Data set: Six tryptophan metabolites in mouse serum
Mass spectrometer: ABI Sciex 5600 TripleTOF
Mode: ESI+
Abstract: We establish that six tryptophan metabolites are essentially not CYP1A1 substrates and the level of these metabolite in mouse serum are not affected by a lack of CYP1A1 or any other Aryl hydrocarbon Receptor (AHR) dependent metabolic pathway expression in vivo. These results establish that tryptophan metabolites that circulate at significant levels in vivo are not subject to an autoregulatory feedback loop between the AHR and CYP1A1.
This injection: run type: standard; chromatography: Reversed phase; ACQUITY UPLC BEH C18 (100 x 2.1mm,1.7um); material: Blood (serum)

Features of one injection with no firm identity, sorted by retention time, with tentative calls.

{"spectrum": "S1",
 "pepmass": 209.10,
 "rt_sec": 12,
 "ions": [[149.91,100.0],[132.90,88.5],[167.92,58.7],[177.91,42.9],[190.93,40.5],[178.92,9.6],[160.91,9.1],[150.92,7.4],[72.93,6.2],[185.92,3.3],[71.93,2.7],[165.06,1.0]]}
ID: Reads as inorganic or metal-containing ion. This scan alone may not settle the call.

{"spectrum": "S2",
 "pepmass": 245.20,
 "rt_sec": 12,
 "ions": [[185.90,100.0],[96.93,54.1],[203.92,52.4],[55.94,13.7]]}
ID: Reads as inorganic or metal-containing ion. This scan alone may not settle the call.

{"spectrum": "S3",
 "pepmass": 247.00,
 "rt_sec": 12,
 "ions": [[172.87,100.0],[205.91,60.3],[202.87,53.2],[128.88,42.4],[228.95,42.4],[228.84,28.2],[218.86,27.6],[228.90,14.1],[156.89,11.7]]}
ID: Reads as inorganic or metal-containing ion. This scan alone may not settle the call.
